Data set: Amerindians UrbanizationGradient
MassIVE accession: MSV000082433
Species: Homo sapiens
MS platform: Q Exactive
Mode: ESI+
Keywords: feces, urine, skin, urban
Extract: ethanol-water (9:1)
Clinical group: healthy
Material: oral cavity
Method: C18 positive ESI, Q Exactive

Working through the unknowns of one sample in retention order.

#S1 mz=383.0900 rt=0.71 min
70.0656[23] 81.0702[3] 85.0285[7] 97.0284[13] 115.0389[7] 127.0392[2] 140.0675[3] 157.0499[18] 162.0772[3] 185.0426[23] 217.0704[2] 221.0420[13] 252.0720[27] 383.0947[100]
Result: Fragments with one fitting formula: 115.0389 C5H7O3+, 85.0285 C4H5O2+, 81.0702 C6H9+, 70.0656 C4H8N+. Possible markers: 70.0656 (proline immonium). Ranked ion formulas (unconfirmed): C16H19N2O7S+ (score 0.18, explains 85%). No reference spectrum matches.

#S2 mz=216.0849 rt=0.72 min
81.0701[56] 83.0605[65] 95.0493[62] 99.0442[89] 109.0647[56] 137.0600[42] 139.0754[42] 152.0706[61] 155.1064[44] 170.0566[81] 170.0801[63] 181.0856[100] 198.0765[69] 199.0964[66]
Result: Neutral losses: CH2O2 to 170.0801. Fragments with one fitting formula: 83.0605 C4H7N2+. No confident formula. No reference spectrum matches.

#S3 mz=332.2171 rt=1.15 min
86.0966[100] [C5H12N+] 199.1806[50] [C11H23N2O+] 200.1841[2] 219.1345[2] 227.1758[14] [C12H23N2O2+]
Result: C15H30N3O5+; most likely C15H29N3O5 as [M+H]+. No structure assigned. Class: Polypeptides. Estimated probability 0.97.
Ranked candidates for C15H29N3O5 [M+H]+: Ile-Ile-Ser, CCC(C)C(N)C(=O)NC(C(=O)NC(CO)C(=O)O)C(C)CC, p=0.09; Ile-Leu-Ser, CCC(C)C(N)C(=O)NC(CC(C)C)C(=O)NC(CO)C(=O)O, p=0.08; Leu-Ile-Ser, CCC(C)C(NC(=O)C(N)CC(C)C)C(=O)NC(CO)C(=O)O, p=0.07; Leu-Leu-Ser, CC(C)CC(N)C(=O)NC(CC(C)C)C(=O)NC(CO)C(=O)O, p=0.05; not listed, p=0.71

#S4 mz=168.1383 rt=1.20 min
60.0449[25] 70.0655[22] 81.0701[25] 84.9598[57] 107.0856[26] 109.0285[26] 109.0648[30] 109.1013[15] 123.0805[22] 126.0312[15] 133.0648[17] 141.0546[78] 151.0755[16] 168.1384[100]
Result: Composition C10H18NO+; not identified further.

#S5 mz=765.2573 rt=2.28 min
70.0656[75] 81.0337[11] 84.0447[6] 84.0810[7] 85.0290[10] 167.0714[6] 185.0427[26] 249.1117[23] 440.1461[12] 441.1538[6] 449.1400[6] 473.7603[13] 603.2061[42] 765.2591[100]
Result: Neutral losses: C6H10O5 to 603.2061. Fragments with one fitting formula: 167.0714 C9H11O3+, 85.0290 C4H5O2+, 84.0810 C5H10N+, 84.0447 C4H6NO+, 81.0337 C5H5O+, 70.0656 C4H8N+. Possible markers: 70.0656 (proline immonium). No confident formula. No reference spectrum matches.

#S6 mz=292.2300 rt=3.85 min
81.0701[7] [C6H9+] 93.0700[9] [C7H9+] 95.0857[9] [C7H11+] 99.0442[9] [C5H7O2+] 101.0599[20] [C5H9O2+] 107.0857[13] [C8H11+] 108.0811[6] [C7H10N+] 116.0707[8] [C5H10NO2+] 133.1015[6] 137.1200[6] 164.1437[7] [C11H18N+] 208.1335[26] [C12H18NO2+ (C6H12 lost)] 223.1570[29] [C13H21NO2+•] 292.2269[100] [precursor]
Result: Ion formula probably C18H30NO2+. Estimated probability 0.80.

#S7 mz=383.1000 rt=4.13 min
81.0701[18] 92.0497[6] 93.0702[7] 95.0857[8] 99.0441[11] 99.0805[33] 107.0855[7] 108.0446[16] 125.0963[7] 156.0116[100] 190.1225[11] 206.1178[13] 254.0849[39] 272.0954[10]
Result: Fragments with one fitting formula: 107.0855 C8H11+, 95.0857 C7H11+, 93.0702 C7H9+, 92.0497 C6H6N+, 81.0701 C6H9+. No confident formula. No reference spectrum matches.

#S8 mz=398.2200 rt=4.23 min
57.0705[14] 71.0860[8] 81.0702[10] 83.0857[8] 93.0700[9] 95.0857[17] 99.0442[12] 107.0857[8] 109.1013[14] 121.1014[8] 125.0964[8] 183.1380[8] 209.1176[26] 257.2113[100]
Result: Fragments with one fitting formula: 109.1013 C8H13+, 107.0857 C8H11+, 95.0857 C7H11+, 93.0700 C7H9+, 83.0857 C6H11+, 81.0702 C6H9+, 71.0860 C5H11+, 57.0705 C4H9+. Ranked ion formulas (unconfirmed): C17H36NO7S+ (score 0.13, explains 93%). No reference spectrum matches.

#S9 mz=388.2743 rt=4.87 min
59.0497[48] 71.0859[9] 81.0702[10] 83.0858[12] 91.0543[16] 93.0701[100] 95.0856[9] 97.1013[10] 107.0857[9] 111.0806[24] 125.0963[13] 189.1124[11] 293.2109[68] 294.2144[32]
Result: Fragments with one fitting formula: 107.0857 C8H11+, 97.1013 C7H13+, 95.0856 C7H11+, 93.0701 C7H9+, 91.0543 C7H7+, 83.0858 C6H11+, 81.0702 C6H9+, 71.0859 C5H11+, 59.0497 C3H7O+. Possible markers: 91.0543 (benzyl or tropylium). No confident formula. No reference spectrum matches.

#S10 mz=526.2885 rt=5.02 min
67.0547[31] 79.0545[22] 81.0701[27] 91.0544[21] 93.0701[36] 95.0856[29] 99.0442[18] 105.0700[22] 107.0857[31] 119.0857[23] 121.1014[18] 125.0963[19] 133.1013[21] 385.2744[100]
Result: Fragments with one fitting formula: 119.0857 C9H11+, 107.0857 C8H11+, 105.0700 C8H9+, 95.0856 C7H11+, 93.0701 C7H9+, 91.0544 C7H7+, 81.0701 C6H9+, 79.0545 C6H7+, 67.0547 C5H7+. Possible markers: 91.0544 (benzyl or tropylium). No confident formula. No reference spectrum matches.

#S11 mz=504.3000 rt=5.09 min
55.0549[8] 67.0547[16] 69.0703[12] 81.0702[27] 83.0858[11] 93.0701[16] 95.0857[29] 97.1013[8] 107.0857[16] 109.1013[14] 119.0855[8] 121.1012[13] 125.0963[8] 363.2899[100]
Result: Fragments with one fitting formula: 119.0855 C9H11+, 109.1013 C8H13+, 107.0857 C8H11+, 97.1013 C7H13+, 95.0857 C7H11+, 93.0701 C7H9+, 83.0858 C6H11+, 81.0702 C6H9+, 69.0703 C5H9+, 67.0547 C5H7+, 55.0549 C4H7+. Ranked ion formulas (unconfirmed): C25H46NO7S+ (score 0.26, explains 100%). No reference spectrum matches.

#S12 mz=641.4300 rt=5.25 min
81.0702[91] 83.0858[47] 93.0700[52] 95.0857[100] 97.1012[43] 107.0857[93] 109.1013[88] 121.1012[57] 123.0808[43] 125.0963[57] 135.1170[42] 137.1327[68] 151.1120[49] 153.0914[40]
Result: Fragments with one fitting formula: 137.1327 C10H17+, 135.1170 C10H15+, 109.1013 C8H13+, 107.0857 C8H11+, 97.1012 C7H13+, 95.0857 C7H11+, 93.0700 C7H9+, 83.0858 C6H11+, 81.0702 C6H9+. No confident formula. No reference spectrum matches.

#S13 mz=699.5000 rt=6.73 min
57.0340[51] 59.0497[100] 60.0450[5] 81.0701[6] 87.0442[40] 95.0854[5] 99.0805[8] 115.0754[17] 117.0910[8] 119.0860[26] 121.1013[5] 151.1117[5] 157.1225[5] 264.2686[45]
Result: Fragments with one fitting formula: 119.0860 C9H11+, 95.0854 C7H11+, 87.0442 C4H7O2+, 81.0701 C6H9+, 60.0450 C2H6NO+, 59.0497 C3H7O+, 57.0340 C3H5O+. No confident formula. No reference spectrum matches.

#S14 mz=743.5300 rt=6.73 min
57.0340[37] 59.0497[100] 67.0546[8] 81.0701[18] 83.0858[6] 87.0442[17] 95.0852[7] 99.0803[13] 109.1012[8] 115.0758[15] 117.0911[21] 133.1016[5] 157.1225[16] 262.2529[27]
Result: Fragments with one fitting formula: 115.0758 C6H11O2+, 109.1012 C8H13+, 95.0852 C7H11+, 87.0442 C4H7O2+, 83.0858 C6H11+, 81.0701 C6H9+, 67.0546 C5H7+, 59.0497 C3H7O+, 57.0340 C3H5O+. No confident formula. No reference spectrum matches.

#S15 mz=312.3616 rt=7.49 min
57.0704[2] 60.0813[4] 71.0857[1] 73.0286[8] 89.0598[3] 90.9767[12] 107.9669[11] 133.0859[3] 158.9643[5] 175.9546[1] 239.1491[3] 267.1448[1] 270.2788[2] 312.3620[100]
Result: Fragments with one fitting formula: 89.0598 C4H9O2+, 73.0286 C3H5O2+, 71.0857 C5H11+, 60.0813 C3H10N+, 57.0704 C4H9+. Possible markers: 89.0598 (polyethylene glycol unit). No confident formula. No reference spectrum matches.

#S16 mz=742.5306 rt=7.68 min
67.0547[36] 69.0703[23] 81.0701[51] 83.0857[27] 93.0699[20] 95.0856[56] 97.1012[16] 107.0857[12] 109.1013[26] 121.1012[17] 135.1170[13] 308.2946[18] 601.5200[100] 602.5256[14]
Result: Fragments with one fitting formula: 135.1170 C10H15+, 109.1013 C8H13+, 107.0857 C8H11+, 97.1012 C7H13+, 95.0856 C7H11+, 93.0699 C7H9+, 83.0857 C6H11+, 81.0701 C6H9+, 69.0703 C5H9+, 67.0547 C5H7+. No confident formula. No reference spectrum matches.
